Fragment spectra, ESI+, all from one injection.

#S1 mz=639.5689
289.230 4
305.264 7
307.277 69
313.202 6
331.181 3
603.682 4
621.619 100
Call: Tentative composition C43H75O3+. A better scan would help confirm this. Some main peaks are unassigned, so the spectrum may be mixed. It comes off at 59.5 min.

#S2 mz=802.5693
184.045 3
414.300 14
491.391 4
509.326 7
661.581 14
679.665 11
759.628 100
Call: Tentative composition C45H82NNaO7P+. A better scan would help confirm this. Some main peaks are unassigned, so the spectrum may be mixed. It comes off at 59.6 min.

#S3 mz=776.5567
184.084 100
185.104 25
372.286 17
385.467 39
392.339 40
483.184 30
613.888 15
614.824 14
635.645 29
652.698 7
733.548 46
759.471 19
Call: The ion is C45H79NO7P+. A better scan would help confirm this. It comes off at 59.7 min.

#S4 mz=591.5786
307.283 97
308.269 24
309.279 100 [C20H37O2+]
310.262 26
325.297 28
327.299 27 [C19H39N2O2+]
573.584 19
574.647 4
Call: The ion is C38H75N2O2+. Likely class: Fatty Acyls. A better scan would help confirm this. It comes off at 60.6 min.

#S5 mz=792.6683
252.268 12 [C17H34N+]
253.272 6
264.269 100 [C18H34N+]
265.272 60
282.279 12 [C18H36NO+]
283.282 7
613.611 4 [C39H81O4+]
615.626 6
631.621 5
Call: A weak lead: HexCer 42:2;O2, C48H91NO8, [M+H-H2O]+. It comes off at 60.9 min.

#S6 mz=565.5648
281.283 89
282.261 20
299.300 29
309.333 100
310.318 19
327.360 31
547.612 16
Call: The ion is C36H73N2O2+. A better scan would help confirm this. Some main peaks are unassigned, so the spectrum may be mixed. It comes off at 59.9 min.

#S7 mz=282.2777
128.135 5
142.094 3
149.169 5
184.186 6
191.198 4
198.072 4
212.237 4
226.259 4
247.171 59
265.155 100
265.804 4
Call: The ion is C18H36NO+. A better scan would help confirm this. Some main peaks are unassigned, so the spectrum may be mixed. It comes off at 60.2 min.

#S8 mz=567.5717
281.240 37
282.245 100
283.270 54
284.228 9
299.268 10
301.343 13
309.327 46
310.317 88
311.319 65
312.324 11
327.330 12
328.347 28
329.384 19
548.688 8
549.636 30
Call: Tentative composition C36H73N2O2+. What was isolated is the M+2 isotope of that ion. It comes off at 60.0 min.

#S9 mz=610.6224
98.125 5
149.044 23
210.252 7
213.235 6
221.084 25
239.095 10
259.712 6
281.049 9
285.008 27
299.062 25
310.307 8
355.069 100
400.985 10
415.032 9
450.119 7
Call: Likely siloxane background ion. It comes off at 59.9 min.

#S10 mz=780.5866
361.365 19
389.353 12
392.351 27 [C25H46NO2+]
420.363 100 [C30H46N+]
737.658 14
762.712 25
Call: Tentative composition C45H83NO7P+. It comes off at 60.7 min.

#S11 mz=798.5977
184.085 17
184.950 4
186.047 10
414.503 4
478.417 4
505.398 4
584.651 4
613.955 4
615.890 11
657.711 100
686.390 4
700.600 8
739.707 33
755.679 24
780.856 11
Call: The ion is C45H85NO8P+. A better scan would help confirm this. Some main peaks are unassigned, so the spectrum may be mixed. It comes off at 60.0 min.

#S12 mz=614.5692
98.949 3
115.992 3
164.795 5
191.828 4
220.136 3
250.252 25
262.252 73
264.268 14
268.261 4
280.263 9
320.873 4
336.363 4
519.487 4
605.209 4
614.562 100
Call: Candidate ion formulas, none certain: C37H76NO5+, score 0.88. Under C37H76NO5+: main product ions: 336.363 C23H46N+, 280.263 C18H34NO+, 264.268 C18H34N+, 262.252 C18H32N+, 250.252 C17H32N+. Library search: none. It comes off at 60.7 min.

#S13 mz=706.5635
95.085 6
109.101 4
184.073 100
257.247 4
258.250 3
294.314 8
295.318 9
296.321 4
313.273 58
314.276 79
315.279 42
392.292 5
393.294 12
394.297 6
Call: Probably PE O-34:1, C39H78NO7P, as [M+H]+. What was isolated is the M+2 isotope of that ion. It comes off at 59.6 min.

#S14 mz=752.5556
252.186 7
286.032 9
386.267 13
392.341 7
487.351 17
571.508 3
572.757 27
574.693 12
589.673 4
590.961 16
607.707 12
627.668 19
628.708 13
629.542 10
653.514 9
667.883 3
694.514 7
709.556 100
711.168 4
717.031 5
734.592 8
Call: Tentative composition C43H79NO7P+. It comes off at 59.8 min.

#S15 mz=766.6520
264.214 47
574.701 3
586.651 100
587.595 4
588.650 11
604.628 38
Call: The ion is C46H88NO7+. A better scan would help confirm this. It comes off at 60.9 min.

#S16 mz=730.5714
339.345 27
364.377 22
367.229 7
391.457 4
392.234 100 [C22H35NO3P+]
420.345 4 [C26H46NO3+]
525.497 4
667.852 4
670.051 3
712.589 17
713.816 7
Call: Tentative composition C41H81NO7P+. It comes off at 60.7 min.

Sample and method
Organism or sample type: Mus musculus
Mass spectrometer: LTQ Orbitrap Velos
Method: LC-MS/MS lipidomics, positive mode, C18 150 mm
Treatment: wild-type West Nile virus
Extract: MPLEx chloroform/methanol, lipid phase
Strain: C57BL/6J
Material: brain cortex
Time: 2 days
Dataset: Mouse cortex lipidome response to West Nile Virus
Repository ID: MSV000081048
